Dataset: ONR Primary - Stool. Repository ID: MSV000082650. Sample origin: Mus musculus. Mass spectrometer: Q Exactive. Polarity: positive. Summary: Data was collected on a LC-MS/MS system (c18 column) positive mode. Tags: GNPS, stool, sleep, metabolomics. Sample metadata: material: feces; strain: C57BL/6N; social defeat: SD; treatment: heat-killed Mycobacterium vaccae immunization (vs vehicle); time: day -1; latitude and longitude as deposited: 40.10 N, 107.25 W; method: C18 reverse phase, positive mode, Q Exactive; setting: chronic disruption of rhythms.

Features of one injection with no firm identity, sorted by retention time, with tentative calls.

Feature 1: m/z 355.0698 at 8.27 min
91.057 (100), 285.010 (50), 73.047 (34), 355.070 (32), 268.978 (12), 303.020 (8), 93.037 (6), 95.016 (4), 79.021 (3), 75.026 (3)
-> Reads as siloxane background ion.

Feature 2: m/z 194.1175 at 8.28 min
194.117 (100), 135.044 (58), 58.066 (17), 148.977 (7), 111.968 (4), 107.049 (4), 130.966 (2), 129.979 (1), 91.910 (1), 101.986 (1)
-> Tentatively (4-carboxyphenyl)methyl-trimethylazanium, C[N+](C)(C)Cc1ccc(C(=O)O)cc1 (C11H16NO2, [M]+).
Chance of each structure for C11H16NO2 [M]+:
(4-carboxyphenyl)methyl-trimethylazanium, C[N+](C)(C)Cc1ccc(C(=O)O)cc1 57%
(3-carboxyphenyl)methyl-trimethylazanium, C[N+](C)(C)Cc1cccc(C(=O)O)c1 6%
none of these 37%
Fragment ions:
194.117 = C11H16NO2+ (precursor)
135.044 = C8H7O2+ loss of C3H9N
107.049 = C7H7O+ loss of C4H9NO
58.066 = C3H8N+ loss of C8H8O2

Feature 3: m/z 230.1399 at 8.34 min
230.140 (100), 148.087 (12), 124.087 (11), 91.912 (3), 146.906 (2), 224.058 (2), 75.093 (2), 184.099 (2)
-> Tentative composition C12H16N5+.
Fragment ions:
230.140 = C12H16N5+ (precursor)
148.087 = C8H10N3+ loss of C4H6N2
124.087 = C6H10N3+ loss of C6H6N2

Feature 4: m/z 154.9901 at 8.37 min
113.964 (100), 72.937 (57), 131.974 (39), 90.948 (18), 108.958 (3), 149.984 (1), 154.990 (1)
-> Reads as inorganic or metal-containing ion.

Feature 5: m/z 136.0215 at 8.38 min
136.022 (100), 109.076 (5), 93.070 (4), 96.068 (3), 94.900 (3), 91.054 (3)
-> Tentative composition C7H6NS+.

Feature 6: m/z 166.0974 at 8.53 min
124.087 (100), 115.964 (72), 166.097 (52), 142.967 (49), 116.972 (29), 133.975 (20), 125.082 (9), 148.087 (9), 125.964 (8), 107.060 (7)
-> Ion C8H12N3O+, likely [M+H]+ of C8H11N3O; structure open. Some main peaks are unassigned, so the spectrum may be mixed.

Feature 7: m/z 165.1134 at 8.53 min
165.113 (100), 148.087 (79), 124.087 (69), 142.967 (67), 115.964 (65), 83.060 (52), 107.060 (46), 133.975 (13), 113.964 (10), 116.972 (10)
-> Tentative composition C8H13N4+.
Fragment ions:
165.113 = C8H13N4+ (precursor)
148.087 = C8H10N3+ loss of NH3
124.087 = C6H10N3+ loss of C2H3N
107.060 = C6H7N2+ loss of C2H6N2
83.060 = C4H7N2+ loss of C4H6N2

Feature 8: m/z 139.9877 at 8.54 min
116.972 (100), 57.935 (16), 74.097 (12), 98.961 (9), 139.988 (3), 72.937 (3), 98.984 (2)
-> Reads as inorganic or metal-containing ion.

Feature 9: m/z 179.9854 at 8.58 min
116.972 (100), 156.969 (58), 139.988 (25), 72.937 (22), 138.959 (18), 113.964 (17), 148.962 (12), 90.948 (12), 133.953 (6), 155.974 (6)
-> Likely iron adduct ion: FeC5H6N3O+.

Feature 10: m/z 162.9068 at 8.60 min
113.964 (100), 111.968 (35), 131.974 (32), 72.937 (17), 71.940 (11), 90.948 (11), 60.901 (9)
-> Reads as inorganic or metal-containing ion.

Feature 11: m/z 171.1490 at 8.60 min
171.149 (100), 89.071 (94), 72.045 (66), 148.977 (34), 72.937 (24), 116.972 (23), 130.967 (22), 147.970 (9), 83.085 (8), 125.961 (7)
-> Tentatively 3-Cyclohexyl-1,1-dimethylurea, CN(C)C(=O)NC1CCCCC1 (C9H18N2O, [M+H]+).
Chance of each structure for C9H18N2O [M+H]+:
3-Cyclohexyl-1,1-dimethylurea, CN(C)C(=O)NC1CCCCC1 58%
none of these 42%
Fragment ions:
171.149 = C9H19N2O+ (precursor)
89.071 = C3H9N2O+ loss of C6H10
83.085 = C6H11+ loss of C3H8N2O
72.045 = C3H6NO+ loss of C6H13N

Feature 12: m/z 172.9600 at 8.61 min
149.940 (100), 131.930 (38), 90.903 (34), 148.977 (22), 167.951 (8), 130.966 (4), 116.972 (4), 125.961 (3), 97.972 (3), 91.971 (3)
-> Reads as inorganic or metal-containing ion.

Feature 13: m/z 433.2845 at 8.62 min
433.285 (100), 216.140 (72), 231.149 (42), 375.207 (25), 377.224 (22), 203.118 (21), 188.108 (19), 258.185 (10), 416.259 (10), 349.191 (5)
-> Composition C28H37N2O2+; not identified further. Likely class: Quinolines and derivatives.
Fragment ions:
433.285 = C28H37N2O2+ (precursor)
416.259 = C28H34NO2+ loss of NH3
377.224 = C24H29N2O2+ loss of C4H8
375.207 = C24H27N2O2+ loss of C4H10
349.191 = C22H25N2O2+ loss of C6H12
258.185 = C17H24NO+ loss of C11H13NO
231.149 = C14H19N2O+
203.118 = C12H15N2O+
188.108 = C12H14NO+

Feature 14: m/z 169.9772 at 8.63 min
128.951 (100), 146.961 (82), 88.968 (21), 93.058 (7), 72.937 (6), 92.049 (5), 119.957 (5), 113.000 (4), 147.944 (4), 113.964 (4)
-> Reads as inorganic or metal-containing ion.

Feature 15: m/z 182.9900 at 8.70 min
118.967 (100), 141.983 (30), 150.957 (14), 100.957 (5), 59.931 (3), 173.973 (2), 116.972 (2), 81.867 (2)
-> Reads as inorganic or metal-containing ion.
